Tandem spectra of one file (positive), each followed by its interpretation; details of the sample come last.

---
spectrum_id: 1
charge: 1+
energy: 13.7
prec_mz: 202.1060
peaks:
  202.1056: 20  # C9H16NO4+ (precursor)
  159.0442: 3
  156.0995: 3
  143.0883: 7
  142.0849: 100  # C7H12NO2+ (C2H4O2 lost)
  141.0367: 2
  131.0145: 3
  114.0540: 2
  103.0194: 2
  100.0741: 6  # C5H10NO+
ID: Composition C9H16NO4+; not identified further. A better scan would help confirm this. Retention time: 789 s.

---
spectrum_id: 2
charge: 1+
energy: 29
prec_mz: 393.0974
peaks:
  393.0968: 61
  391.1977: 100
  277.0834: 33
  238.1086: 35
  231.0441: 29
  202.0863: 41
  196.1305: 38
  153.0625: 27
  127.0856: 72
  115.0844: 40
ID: Precursor loses C6H10O5 to 231.0441. By mass alone: 127.0856 C6H11N2O+. Retention time: 775 s.

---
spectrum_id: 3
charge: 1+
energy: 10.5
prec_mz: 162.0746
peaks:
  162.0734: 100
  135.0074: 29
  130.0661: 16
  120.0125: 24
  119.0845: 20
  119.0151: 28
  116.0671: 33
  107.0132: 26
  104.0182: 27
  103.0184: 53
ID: Unassigned. Retention time: 797 s.

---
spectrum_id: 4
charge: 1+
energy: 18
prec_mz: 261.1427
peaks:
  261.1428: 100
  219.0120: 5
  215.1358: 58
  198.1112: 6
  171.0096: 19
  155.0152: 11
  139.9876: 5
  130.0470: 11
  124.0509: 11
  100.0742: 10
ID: Tentative composition C11H21N2O5+. This spectrum alone may not be enough to confirm it. Retention time: 793 s.

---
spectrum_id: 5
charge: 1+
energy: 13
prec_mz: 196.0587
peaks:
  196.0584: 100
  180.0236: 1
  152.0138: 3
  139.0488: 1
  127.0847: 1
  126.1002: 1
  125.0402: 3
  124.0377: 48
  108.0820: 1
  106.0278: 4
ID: Formula candidates: C9H10NO4+ (43% of fragment height). If C9H10NO4+: main product ions: 124.0377 C6H6NO2+, 106.0278 C6H4NO+. Retention time: 782 s.

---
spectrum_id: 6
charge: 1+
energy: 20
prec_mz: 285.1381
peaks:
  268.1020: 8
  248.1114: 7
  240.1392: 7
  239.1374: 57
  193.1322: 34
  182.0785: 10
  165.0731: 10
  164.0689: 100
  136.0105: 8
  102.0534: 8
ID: Unassigned. Retention time: 779 s.

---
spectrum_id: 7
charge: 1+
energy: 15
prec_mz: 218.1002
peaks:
  218.1002: 70  # C9H16NO5+ (precursor)
  174.1111: 80  # C8H16NO3+ (CO2 lost)
  173.0975: 12
  172.0953: 100  # C8H14NO3+ (CH2O2 lost)
  159.0446: 22
  154.0846: 18  # C8H12NO2+ (CH2O2 + H2O lost)
  131.0145: 10
  128.1048: 25  # C7H14NO+ (C2H2O4 lost)
  128.0686: 26  # C6H10NO2+ (C3H6O3 lost)
  126.0897: 18  # C7H12NO+ (C2H4O4 lost)
ID: Likely formula C9H15NO5 ([M+H]+, ion C9H16NO5+). Class: Carboxylic acids and derivatives. A better scan would help confirm this. Retention time: 795 s.

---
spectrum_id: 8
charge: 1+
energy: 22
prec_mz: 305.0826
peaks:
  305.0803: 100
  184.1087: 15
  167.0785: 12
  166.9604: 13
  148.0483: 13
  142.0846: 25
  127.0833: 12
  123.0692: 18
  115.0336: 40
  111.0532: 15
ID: By mass alone: 142.0846 C7H12NO2+. Retention time: 778 s.

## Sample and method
Organism: Homo sapiens
Mass spectrometer: Agilent 6550 QTOF
Clinical group: unexplained infertility
Method: HILIC positive mode
Material: follicular fluid
Sample: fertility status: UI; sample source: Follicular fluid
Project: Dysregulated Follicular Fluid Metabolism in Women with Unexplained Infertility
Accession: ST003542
